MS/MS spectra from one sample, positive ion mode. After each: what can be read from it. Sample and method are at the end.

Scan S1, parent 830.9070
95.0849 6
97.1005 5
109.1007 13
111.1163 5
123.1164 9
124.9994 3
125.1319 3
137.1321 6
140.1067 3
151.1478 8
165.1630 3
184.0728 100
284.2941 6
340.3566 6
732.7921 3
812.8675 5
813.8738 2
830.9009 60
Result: Low-mass fragments fit 151.1478 C11H19+, 137.1321 C10H17+, 123.1164 C9H15+, 109.1007 C8H13+, 95.0849 C7H11+. No confident formula. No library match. Observed at 74.3 min.

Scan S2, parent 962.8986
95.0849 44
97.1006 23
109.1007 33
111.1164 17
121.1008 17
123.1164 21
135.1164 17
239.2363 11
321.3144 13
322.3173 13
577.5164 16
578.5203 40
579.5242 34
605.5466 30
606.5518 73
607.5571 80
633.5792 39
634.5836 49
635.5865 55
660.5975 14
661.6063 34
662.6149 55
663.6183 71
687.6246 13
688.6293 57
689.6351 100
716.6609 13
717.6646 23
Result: The ion is C61H118NO6+. The selected precursor is its M+2 isotope peak. Observed at 73.9 min.

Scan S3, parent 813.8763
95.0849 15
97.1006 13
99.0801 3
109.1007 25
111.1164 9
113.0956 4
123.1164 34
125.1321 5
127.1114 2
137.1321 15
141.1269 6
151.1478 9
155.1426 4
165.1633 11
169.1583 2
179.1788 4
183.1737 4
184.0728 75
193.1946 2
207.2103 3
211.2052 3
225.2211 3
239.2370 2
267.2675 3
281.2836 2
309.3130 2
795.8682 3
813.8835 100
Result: Low-mass fragments fit 165.1633 C12H21+, 155.1426 C10H19O+, 151.1478 C11H19+, 141.1269 C9H17O+, 137.1321 C10H17+, 125.1321 C9H17+, 123.1164 C9H15+, 111.1164 C8H15+, 109.1007 C8H13+, 97.1006 C7H13+, 95.0849 C7H11+. No confident formula. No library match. Observed at 74.8 min.

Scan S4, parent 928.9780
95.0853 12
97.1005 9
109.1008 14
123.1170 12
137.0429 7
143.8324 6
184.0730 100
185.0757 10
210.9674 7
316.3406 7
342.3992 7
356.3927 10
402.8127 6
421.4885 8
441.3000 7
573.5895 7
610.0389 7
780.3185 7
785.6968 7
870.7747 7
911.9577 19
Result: Low-mass fragments fit 123.1170 C9H15+, 109.1008 C8H13+, 97.1005 C7H13+, 95.0853 C7H11+. No confident formula. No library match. Observed at 74.3 min.

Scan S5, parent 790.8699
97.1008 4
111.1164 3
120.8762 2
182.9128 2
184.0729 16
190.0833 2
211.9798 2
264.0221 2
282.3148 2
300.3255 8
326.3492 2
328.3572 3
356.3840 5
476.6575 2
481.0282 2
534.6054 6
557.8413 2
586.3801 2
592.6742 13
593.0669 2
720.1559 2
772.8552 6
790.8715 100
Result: Low-mass fragments fit 111.1164 C8H15+, 97.1008 C7H13+. No confident formula. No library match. Observed at 74.6 min.

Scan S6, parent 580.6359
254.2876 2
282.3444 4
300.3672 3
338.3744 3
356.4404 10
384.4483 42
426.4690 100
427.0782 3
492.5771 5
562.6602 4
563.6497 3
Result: The ion is C39H82NO+. A better scan would help confirm this. Observed at 74.7 min.

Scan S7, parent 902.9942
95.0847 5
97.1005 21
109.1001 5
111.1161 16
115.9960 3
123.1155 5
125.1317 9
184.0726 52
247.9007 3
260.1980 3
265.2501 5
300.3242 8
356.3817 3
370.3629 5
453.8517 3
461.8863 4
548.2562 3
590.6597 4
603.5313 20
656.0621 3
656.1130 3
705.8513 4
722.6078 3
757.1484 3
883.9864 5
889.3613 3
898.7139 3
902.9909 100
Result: Low-mass fragments fit 125.1317 C9H17+, 123.1155 C9H15+, 111.1161 C8H15+, 109.1001 C8H13+, 97.1005 C7H13+, 95.0847 C7H11+. No confident formula. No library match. Observed at 75.3 min.

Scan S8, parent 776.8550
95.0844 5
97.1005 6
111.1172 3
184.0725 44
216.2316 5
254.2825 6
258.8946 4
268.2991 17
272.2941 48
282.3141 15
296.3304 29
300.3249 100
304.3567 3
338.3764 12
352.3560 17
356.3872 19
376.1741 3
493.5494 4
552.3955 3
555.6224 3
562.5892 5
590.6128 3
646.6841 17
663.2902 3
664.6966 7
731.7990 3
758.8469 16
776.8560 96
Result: Neutral losses: H2O to 758.8469. Low-mass fragments fit 97.1005 C7H13+. No confident formula. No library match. Observed at 74.8 min.

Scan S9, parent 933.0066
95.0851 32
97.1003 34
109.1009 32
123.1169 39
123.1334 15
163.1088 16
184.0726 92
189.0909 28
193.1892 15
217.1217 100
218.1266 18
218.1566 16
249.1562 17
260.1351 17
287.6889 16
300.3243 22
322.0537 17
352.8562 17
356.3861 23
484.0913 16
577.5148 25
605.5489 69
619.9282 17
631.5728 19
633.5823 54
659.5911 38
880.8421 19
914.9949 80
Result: Neutral losses: H2O to 914.9949. Low-mass fragments fit 123.1169 C9H15+, 109.1009 C8H13+, 97.1003 C7H13+, 95.0851 C7H11+. No confident formula. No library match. Observed at 74.3 min.

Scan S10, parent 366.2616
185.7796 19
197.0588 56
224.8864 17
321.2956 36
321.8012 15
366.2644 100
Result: Tentative composition C21H36NO4+. Observed at 74.1 min.

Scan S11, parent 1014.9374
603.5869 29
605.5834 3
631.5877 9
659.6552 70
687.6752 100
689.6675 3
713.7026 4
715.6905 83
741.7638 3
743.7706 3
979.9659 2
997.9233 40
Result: Tentative composition C65H124NO6+. Observed at 74.4 min.

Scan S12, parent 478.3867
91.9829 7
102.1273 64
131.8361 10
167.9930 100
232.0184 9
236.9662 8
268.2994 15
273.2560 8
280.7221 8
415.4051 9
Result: Tentative composition C29H52NO4+. Observed at 74.4 min.

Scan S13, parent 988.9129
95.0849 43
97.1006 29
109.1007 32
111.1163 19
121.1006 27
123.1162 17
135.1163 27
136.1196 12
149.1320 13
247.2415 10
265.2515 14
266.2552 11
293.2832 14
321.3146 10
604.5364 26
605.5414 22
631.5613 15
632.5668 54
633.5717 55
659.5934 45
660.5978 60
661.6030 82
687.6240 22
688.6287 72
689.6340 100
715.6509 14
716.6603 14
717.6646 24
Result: Tentative composition C63H120NO6+. The selected precursor is its M+2 isotope peak. Observed at 74.0 min.

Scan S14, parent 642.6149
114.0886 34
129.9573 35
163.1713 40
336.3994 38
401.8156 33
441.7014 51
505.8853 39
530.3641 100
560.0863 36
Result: Tentative composition C43H80NO2+. Observed at 74.2 min.

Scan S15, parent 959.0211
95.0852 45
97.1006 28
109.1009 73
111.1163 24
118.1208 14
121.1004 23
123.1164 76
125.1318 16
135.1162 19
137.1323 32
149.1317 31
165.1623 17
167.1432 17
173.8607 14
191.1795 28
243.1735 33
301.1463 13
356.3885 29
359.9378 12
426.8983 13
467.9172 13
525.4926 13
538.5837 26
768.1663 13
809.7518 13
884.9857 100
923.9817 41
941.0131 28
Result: Neutral losses: H2O to 941.0131, H2O + NH3 to 923.9817. Low-mass fragments fit 167.1432 C11H19O+, 165.1623 C12H21+, 149.1317 C11H17+, 137.1323 C10H17+, 135.1162 C10H15+, 125.1318 C9H17+, 123.1164 C9H15+, 121.1004 C9H13+, 111.1163 C8H15+, 109.1009 C8H13+, 97.1006 C7H13+, 95.0852 C7H11+. No confident formula. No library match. Observed at 75.0 min.

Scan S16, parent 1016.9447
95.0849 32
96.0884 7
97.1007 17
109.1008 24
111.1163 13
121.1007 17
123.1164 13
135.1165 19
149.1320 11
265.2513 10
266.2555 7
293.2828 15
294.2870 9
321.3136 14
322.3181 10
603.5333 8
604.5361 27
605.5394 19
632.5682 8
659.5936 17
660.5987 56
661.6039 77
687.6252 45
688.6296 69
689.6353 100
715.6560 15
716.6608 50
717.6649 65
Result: Tentative composition C65H124NO6+. The selected precursor is its M+2 isotope peak. Observed at 74.4 min.

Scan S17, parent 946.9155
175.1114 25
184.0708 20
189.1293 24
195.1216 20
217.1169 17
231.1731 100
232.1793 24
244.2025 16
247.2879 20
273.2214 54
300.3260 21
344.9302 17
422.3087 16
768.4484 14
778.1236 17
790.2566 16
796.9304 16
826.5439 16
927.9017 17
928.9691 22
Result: Tentative composition C61H120NO5+. A better scan would help confirm this. Observed at 75.0 min.

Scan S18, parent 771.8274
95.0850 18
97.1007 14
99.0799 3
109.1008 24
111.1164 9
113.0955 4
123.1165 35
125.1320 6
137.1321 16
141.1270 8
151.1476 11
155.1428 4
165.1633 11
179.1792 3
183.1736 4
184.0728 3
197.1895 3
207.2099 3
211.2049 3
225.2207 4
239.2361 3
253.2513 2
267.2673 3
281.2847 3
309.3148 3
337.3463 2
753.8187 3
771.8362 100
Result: Low-mass fragments fit 165.1633 C12H21+, 155.1428 C10H19O+, 151.1476 C11H19+, 141.1270 C9H17O+, 137.1321 C10H17+, 125.1320 C9H17+, 123.1165 C9H15+, 111.1164 C8H15+, 109.1008 C8H13+, 97.1007 C7H13+, 95.0850 C7H11+. No confident formula. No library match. Observed at 74.2 min.

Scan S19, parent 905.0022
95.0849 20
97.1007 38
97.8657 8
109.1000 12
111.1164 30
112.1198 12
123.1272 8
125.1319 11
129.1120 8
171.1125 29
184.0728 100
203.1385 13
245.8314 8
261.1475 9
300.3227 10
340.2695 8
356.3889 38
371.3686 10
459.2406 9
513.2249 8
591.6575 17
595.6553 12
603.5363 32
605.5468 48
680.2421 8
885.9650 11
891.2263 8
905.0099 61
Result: Low-mass fragments fit 125.1319 C9H17+, 111.1164 C8H15+, 109.1000 C8H13+, 97.1007 C7H13+, 95.0849 C7H11+. No confident formula. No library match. Observed at 75.4 min.

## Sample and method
Organism or sample type: Homo sapiens
Mass spectrometer: LTQ Orbitrap Velos
Method: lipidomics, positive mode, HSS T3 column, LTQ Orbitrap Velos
Extract: MPLEx chloroform phase (lipids)
Treatment: icMERS-CoV infection
Material: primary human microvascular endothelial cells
Time: 0 h
Title: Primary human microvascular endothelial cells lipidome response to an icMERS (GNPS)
Keywords: omics, lipidomics, MERS-CoV
